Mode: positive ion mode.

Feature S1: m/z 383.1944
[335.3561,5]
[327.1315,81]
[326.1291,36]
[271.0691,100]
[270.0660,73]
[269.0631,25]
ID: Best ion formula, uncertain: C20H28N2NaO4+. It comes off at 12.8 min.
Peak assignments: m/z 327.1315 C16H20N2NaO4+ (loss of C4H8) | m/z 271.0691 C12H12N2NaO4+ (loss of C8H16)

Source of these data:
Mass spectrometer: Q Exactive
Preparation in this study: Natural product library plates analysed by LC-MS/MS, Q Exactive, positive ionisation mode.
This injection: method: Q Exactive, positive mode; material: natural product library plate
Dataset: NIH NPAC ACONN Natural Products - Q-Exactive - Positive
Keywords: Natural Products
Repository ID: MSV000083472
